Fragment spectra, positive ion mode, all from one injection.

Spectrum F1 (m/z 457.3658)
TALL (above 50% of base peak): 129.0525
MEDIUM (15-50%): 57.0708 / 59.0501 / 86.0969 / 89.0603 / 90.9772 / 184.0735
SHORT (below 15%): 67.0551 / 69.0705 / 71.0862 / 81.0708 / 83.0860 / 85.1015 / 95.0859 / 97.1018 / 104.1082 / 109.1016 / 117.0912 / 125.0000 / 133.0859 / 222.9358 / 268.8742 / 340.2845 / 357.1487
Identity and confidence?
Small ions: 133.0859 C6H13O3+, 117.0912 C6H13O2+, 109.1016 C8H13+, 97.1018 C7H13+, 95.0859 C7H11+, 89.0603 C4H9O2+, 86.0969 C5H12N+, 85.1015 C6H13+, 83.0860 C6H11+, 71.0862 C5H11+, 69.0705 C5H9+. Commonly read as 89.0603 (polyethylene glycol unit), though other structures fit. Formula: undetermined. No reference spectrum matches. Elutes at 2528 s.

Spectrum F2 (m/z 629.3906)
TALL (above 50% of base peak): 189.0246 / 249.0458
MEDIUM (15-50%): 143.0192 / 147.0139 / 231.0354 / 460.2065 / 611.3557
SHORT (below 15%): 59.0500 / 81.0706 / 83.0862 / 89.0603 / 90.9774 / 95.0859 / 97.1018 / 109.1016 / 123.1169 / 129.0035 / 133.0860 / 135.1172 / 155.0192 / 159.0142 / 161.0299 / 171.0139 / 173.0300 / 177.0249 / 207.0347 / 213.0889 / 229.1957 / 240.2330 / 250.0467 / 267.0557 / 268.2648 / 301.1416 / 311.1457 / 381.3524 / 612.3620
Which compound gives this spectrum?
Small ions: 109.1016 C8H13+, 95.0859 C7H11+, 89.0603 C4H9O2+. Formula: undetermined. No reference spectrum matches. Elutes at 2522 s.

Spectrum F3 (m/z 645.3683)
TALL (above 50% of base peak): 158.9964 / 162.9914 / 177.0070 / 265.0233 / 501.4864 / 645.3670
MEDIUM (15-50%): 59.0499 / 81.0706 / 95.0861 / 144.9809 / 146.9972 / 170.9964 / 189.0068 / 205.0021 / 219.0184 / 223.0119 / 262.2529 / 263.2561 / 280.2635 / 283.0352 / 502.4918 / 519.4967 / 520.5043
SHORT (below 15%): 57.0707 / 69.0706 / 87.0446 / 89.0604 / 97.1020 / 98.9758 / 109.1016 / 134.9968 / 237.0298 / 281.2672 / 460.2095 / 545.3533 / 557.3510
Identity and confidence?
Small ions: 109.1016 C8H13+, 97.1020 C7H13+, 95.0861 C7H11+, 89.0604 C4H9O2+, 87.0446 C4H7O2+, 81.0706 C6H9+, 69.0706 C5H9+, 59.0499 C3H7O+. Formula: undetermined. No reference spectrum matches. Elutes at 2547 s.

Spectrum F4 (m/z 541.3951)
TALL (above 50% of base peak): 59.0500 [C3H7O+]
MEDIUM (15-50%): 101.0602 [C5H9O2+] / 117.0913 [C6H13O2+]
SHORT (below 15%): 57.0342 [C3H5O+] / 57.0707 / 60.0531 / 71.0862 [C5H11+] / 81.0704 / 85.1019 / 87.0446 / 89.0604 [C4H9O2+] / 90.9770 / 95.0860 / 104.1072 / 106.1054 / 111.1171 / 115.0755 / 133.0864 / 137.0003 / 175.1332 / 201.0430 / 240.9835 / 256.9406 / 274.9530 / 286.8830 / 338.8017 / 340.7962 / 342.7961 / 349.1749 / 355.1363 / 364.7804 / 366.7768 / 368.7760 / 396.2451 / 495.0940 / 513.1046
Annotation?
[M+H]+ of C27H56O10; best candidate, uncertain: PPG (9), CC(O)COC(C)COC(C)COC(C)COC(C)COC(C)COC(C)COC(C)COC(C)CO. Elutes at 2551 s.
Structure candidates for C27H56O10 [M+H]+, most likely first: PPG (9), CC(O)COC(C)COC(C)COC(C)COC(C)COC(C)COC(C)COC(C)COC(C)CO (0.62); none of these (0.38)

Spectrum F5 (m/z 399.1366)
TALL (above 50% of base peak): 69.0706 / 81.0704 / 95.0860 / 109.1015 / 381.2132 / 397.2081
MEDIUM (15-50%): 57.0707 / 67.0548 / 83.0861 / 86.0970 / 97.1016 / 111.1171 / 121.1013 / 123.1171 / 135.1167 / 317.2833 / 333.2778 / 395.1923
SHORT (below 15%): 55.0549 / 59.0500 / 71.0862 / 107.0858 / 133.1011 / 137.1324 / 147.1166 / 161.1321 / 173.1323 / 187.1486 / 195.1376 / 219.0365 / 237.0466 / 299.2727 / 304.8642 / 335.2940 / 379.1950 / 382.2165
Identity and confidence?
Small ions: 137.1324 C10H17+, 135.1167 C10H15+, 133.1011 C10H13+, 123.1171 C9H15+, 121.1013 C9H13+, 111.1171 C8H15+, 109.1015 C8H13+, 107.0858 C8H11+, 97.1016 C7H13+, 95.0860 C7H11+, 86.0970 C5H12N+, 83.0861 C6H11+, 81.0704 C6H9+, 71.0862 C5H11+, 69.0706 C5H9+, 67.0548 C5H7+, 55.0549 C4H7+. Commonly read as 86.0970 (leucine or isoleucine immonium), though other structures fit. Formula: undetermined. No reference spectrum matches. Elutes at 2542 s.

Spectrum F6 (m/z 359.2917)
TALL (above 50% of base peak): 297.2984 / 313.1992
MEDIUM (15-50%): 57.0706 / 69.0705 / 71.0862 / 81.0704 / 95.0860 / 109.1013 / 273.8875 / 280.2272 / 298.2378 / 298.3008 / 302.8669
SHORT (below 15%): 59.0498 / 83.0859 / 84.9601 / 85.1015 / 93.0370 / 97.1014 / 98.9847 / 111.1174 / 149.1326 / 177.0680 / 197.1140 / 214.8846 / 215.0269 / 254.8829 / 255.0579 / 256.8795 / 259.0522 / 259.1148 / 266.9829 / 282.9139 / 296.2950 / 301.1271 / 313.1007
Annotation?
Composition C22H40NaO2+; not identified further. Another ion of the same compound would help confirm this. Elutes at 2536 s.

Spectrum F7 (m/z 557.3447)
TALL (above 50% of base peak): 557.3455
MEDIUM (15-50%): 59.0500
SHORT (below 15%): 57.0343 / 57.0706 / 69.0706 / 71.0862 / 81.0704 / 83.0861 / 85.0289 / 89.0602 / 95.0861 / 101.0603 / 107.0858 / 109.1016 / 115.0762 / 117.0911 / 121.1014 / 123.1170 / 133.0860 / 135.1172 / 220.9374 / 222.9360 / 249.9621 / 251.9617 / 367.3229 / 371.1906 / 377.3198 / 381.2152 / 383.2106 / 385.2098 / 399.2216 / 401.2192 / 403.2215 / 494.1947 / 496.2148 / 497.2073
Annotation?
Small ions: 135.1172 C10H15+, 133.0860 C6H13O3+, 123.1170 C9H15+, 121.1014 C9H13+, 117.0911 C6H13O2+, 115.0762 C6H11O2+, 109.1016 C8H13+, 107.0858 C8H11+, 101.0603 C5H9O2+, 95.0861 C7H11+, 89.0602 C4H9O2+, 85.0289 C4H5O2+, 83.0861 C6H11+, 81.0704 C6H9+, 71.0862 C5H11+, 69.0706 C5H9+, 57.0706 C4H9+. Commonly read as 89.0602 (polyethylene glycol unit), though other structures fit. Formula: undetermined. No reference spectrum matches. Elutes at 2522 s.

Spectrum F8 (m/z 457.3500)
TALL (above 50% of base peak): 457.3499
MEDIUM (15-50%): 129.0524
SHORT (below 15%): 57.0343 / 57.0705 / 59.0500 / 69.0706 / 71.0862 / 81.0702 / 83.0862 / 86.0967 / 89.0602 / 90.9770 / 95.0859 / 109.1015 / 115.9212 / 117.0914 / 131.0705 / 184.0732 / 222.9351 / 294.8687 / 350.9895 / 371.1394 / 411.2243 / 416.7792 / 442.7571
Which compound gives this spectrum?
Small ions: 131.0705 C6H11O3+, 117.0914 C6H13O2+, 109.1015 C8H13+, 95.0859 C7H11+, 89.0602 C4H9O2+, 86.0967 C5H12N+, 83.0862 C6H11+, 81.0702 C6H9+, 71.0862 C5H11+, 69.0706 C5H9+, 57.0705 C4H9+. Formula: undetermined. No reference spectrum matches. Elutes at 2537 s.

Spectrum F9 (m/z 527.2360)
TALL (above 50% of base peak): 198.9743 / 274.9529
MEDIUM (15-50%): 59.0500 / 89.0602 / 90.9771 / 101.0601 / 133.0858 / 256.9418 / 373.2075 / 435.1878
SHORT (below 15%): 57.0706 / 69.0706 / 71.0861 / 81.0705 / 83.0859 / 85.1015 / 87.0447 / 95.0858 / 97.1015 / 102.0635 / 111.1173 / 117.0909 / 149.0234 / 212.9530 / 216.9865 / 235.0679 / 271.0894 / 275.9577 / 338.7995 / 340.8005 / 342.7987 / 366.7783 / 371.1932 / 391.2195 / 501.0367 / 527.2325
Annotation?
Small ions: 101.0601 C5H9O2+, 95.0858 C7H11+, 89.0602 C4H9O2+, 85.1015 C6H13+, 71.0861 C5H11+, 57.0706 C4H9+. Commonly read as 89.0602 (polyethylene glycol unit), though other structures fit. Formula: undetermined. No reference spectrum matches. Elutes at 2552 s.

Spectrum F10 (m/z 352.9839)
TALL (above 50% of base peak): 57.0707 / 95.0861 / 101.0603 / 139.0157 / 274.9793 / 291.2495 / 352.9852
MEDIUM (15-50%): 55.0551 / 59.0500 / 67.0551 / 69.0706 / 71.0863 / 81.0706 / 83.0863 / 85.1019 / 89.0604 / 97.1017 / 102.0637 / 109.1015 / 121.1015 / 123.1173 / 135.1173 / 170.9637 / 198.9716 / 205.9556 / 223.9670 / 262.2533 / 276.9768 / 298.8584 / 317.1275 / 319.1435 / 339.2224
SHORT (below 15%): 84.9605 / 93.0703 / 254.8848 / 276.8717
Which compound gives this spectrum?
Small ions: 135.1173 C10H15+, 123.1173 C9H15+, 121.1015 C9H13+, 109.1015 C8H13+, 101.0603 C5H9O2+, 97.1017 C7H13+, 95.0861 C7H11+, 93.0703 C7H9+, 89.0604 C4H9O2+, 85.1019 C6H13+, 83.0863 C6H11+, 81.0706 C6H9+, 71.0863 C5H11+, 69.0706 C5H9+. Commonly read as 89.0604 (polyethylene glycol unit), though other structures fit. Formula: undetermined. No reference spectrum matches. Elutes at 2518 s.

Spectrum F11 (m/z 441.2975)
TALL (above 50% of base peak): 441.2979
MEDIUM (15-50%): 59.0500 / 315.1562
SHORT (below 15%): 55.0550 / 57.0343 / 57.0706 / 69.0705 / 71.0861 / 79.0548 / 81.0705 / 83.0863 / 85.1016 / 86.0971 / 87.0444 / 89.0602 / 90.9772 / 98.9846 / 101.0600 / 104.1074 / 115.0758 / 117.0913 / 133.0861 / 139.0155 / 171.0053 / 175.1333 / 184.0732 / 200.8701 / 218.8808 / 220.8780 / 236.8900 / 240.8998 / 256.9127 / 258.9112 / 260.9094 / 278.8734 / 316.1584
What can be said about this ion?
Small ions: 133.0861 C6H13O3+, 117.0913 C6H13O2+, 115.0758 C6H11O2+, 101.0600 C5H9O2+, 89.0602 C4H9O2+, 87.0444 C4H7O2+, 86.0971 C5H12N+, 85.1016 C6H13+, 81.0705 C6H9+, 71.0861 C5H11+, 69.0705 C5H9+, 57.0706 C4H9+. Formula: undetermined. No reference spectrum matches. Elutes at 2521 s.

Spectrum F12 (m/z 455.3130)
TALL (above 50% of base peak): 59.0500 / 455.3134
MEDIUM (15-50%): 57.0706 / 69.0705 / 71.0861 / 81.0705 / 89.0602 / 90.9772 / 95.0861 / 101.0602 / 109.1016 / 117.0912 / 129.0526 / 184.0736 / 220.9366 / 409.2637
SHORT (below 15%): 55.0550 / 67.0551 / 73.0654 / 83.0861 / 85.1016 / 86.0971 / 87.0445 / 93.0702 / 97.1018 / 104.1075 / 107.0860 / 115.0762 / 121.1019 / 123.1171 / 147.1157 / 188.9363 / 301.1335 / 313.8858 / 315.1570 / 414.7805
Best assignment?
Small ions: 123.1171 C9H15+, 121.1019 C9H13+, 117.0912 C6H13O2+, 115.0762 C6H11O2+, 109.1016 C8H13+, 107.0860 C8H11+, 104.1075 C5H14NO+, 101.0602 C5H9O2+, 97.1018 C7H13+, 95.0861 C7H11+, 93.0702 C7H9+, 89.0602 C4H9O2+, 87.0445 C4H7O2+, 86.0971 C5H12N+, 85.1016 C6H13+, 83.0861 C6H11+, 81.0705 C6H9+, 73.0654 C4H9O+, 71.0861 C5H11+, 69.0705 C5H9+, 57.0706 C4H9+, 55.0550 C4H7+. Commonly read as 89.0602 (polyethylene glycol unit), though other structures fit. Formula: undetermined. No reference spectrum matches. Elutes at 2553 s.

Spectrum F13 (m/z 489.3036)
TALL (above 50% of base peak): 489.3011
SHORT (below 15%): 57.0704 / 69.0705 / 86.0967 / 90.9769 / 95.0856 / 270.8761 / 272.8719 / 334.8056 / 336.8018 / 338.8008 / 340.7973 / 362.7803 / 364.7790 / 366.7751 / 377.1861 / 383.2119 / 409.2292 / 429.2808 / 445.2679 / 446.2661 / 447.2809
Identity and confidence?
Small ions: 95.0856 C7H11+, 86.0967 C5H12N+, 69.0705 C5H9+, 57.0704 C4H9+. Commonly read as 86.0967 (leucine or isoleucine immonium), though other structures fit. Formula: undetermined. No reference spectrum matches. Elutes at 2526 s.

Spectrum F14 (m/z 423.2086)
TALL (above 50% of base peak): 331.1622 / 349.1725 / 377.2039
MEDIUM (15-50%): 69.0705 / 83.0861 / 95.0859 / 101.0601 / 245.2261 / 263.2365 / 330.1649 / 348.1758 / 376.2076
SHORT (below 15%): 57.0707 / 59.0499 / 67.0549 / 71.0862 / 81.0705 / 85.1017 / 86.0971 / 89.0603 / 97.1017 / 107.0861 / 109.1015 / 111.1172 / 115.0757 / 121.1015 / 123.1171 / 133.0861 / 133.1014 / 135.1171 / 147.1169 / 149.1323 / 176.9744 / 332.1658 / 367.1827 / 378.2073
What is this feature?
Mass differences fit CH2O2 to 377.2039. Small ions: 149.1323 C11H17+, 135.1171 C10H15+, 133.1014 C10H13+, 123.1171 C9H15+, 121.1015 C9H13+, 115.0757 C6H11O2+, 111.1172 C8H15+, 109.1015 C8H13+, 107.0861 C8H11+, 101.0601 C5H9O2+, 97.1017 C7H13+, 95.0859 C7H11+, 89.0603 C4H9O2+, 86.0971 C5H12N+, 85.1017 C6H13+, 83.0861 C6H11+, 81.0705 C6H9+, 71.0862 C5H11+, 69.0705 C5H9+, 67.0549 C5H7+, 59.0499 C3H7O+. Formula: undetermined. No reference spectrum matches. Elutes at 2550 s.

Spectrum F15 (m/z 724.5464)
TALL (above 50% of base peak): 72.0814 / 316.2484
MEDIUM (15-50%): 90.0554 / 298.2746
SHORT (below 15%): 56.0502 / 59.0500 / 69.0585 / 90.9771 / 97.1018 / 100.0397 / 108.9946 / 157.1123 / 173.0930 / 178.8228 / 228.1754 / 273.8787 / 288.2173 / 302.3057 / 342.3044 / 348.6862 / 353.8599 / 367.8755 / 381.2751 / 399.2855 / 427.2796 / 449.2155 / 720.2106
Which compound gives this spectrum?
Small ions: 173.0930 C7H13N2O3+, 90.0554 C3H8NO2+, 72.0814 C4H10N+. Ranked ion formulas (unconfirmed): C40H74N3O8+ (74% of fragment height). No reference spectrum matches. Elutes at 2531 s.

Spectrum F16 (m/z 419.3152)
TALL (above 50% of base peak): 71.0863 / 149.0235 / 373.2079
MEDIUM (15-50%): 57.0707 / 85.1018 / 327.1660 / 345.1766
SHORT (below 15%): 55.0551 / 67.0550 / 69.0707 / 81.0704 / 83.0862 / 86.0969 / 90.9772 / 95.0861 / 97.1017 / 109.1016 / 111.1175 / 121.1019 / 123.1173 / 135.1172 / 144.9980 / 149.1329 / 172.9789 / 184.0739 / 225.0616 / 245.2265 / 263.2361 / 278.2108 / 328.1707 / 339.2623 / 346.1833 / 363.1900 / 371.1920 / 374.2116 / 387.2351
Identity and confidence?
Small ions: 121.1019 C9H13+, 111.1175 C8H15+, 109.1016 C8H13+, 97.1017 C7H13+, 95.0861 C7H11+, 86.0969 C5H12N+, 85.1018 C6H13+, 83.0862 C6H11+, 81.0704 C6H9+, 71.0863 C5H11+. Formula: undetermined. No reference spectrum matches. Elutes at 2546 s.

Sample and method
Organism: Bathymodiolus azoricus
Mass spectrometer: Q Exactive
Preparation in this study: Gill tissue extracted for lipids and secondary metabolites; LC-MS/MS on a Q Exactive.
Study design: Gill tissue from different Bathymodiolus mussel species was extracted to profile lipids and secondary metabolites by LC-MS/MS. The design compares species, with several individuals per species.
Material: gill tissue
Data set: Bathymodiolus comp
